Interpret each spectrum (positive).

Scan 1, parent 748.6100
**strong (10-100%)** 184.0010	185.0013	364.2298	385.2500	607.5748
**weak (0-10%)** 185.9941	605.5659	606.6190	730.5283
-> Tentative composition C42H87NO7P+. RT 52.0 min.

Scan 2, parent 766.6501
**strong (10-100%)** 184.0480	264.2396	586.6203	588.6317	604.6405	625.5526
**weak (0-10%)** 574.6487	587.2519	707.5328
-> Tentative composition C46H88NO7+. A better scan would help confirm this. RT 55.1 min.

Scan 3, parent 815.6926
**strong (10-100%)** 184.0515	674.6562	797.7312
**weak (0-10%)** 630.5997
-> Probably SM 42:1;O2, C47H95N2O6P, as [M+H]+. Confidence 0.72. RT 56.2 min.

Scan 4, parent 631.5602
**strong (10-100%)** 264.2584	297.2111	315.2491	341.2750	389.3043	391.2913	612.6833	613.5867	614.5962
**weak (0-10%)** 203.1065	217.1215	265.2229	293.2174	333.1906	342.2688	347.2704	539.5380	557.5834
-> Tentative composition C41H75O4+. A better scan would help confirm this. RT 56.4 min.

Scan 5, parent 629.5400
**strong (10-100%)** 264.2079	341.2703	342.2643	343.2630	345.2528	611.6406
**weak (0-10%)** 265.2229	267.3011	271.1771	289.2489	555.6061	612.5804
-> Ranked ion formulas (unconfirmed): C36H73N2O6+ 0.26. RT 56.4 min.

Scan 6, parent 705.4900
**strong (10-100%)** 453.2185 [C27H34O4P+]	579.3896 [C37H56O3P+]
**weak (0-10%)** 184.0367
-> Tentative composition C45H70O4P+. A better scan would help confirm this. Confidence 0.62. RT 57.6 min.
Structure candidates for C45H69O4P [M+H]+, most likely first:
- tris(2-nonylphenyl) phosphate, CCCCCCCCCc1ccccc1OP(=O)(Oc1ccccc1CCCCCCCCC)Oc1ccccc1CCCCCCCCC, p=23%
- other, p=77%

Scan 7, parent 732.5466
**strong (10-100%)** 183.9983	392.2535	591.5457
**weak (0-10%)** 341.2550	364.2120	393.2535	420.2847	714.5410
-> Ranked ion formulas (unconfirmed): C40H79NO8P+ 0.46. RT 58.0 min.

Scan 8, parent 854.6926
**strong (10-100%)** 184.0259 [C8H9O3P+•]	712.6911 [C48H90NO2+]	713.6689	794.6324 [C47H89NO6P+]	795.6198 [C47H88O7P+]
**weak (0-10%)** 184.9825 [C3H6O7P+]	711.6470
-> Likely formula C50H96NO7P ([M+H]+, ion C50H97NO7P+). A better scan would help confirm this. Confidence 0.77. RT 58.4 min.

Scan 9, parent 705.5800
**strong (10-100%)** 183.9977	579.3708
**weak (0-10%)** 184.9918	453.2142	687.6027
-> Tentative composition C39H82N2O6P+. A better scan would help confirm this. Some main peaks are unassigned, so the spectrum may be mixed. RT 59.0 min.

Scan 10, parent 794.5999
**strong (10-100%)** 184.0378 [C11H6NO2+]	264.2478	614.6653	632.6373	653.6003	735.5981 [C45H84O5P+]
**weak (0-10%)** 184.9395	523.5396 [C35H71O2+]	616.7111
-> Tentative composition C46H85NO7P+. Confidence 0.60. RT 60.0 min.

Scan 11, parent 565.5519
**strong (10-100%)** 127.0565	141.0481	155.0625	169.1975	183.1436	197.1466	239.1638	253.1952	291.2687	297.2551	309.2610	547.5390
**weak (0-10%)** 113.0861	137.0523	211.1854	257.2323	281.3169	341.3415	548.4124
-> Tentative composition C37H73O3+. This ion alone may not settle the call. Some main peaks are unassigned, so the spectrum may be mixed. RT 60.0 min.

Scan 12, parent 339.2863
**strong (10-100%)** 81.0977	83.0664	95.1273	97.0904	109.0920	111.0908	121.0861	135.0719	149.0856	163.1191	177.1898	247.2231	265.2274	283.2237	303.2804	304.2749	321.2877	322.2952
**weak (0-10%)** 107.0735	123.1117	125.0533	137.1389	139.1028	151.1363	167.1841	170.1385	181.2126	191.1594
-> Tentative composition C21H39O3+. A better scan would help confirm this. Some main peaks are unassigned, so the spectrum may be mixed. RT 61.2 min.

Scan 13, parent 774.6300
**strong (10-100%)** 183.9902 [C7H5O4P+•]	390.2473	633.5840
**weak (0-10%)** 731.4814
-> Tentative composition C44H89NO7P+. Confidence 0.57. RT 61.3 min.

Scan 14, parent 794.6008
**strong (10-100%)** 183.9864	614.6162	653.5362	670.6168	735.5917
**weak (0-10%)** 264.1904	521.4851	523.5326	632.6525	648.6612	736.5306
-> Tentative composition C46H85NO7P+. A better scan would help confirm this. RT 62.2 min.

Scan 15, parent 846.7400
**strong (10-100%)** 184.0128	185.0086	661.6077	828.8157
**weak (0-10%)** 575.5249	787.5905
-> Tentative composition C49H102N2O6P+. What was isolated is the M+1 isotope of that ion. Confidence 0.52. RT 63.3 min.

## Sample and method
Organism: Homo sapiens
Acquired on: LTQ Orbitrap Velos
Study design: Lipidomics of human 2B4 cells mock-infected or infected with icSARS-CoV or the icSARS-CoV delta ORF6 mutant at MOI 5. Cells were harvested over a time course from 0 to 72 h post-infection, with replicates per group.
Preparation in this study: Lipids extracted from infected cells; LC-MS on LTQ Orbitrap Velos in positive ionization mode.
Dose: MOI 5
Strain: 2B4
Time: 72 h post-infection
Method: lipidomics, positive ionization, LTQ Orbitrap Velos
Material: cells
Treatment: mock infection
Title: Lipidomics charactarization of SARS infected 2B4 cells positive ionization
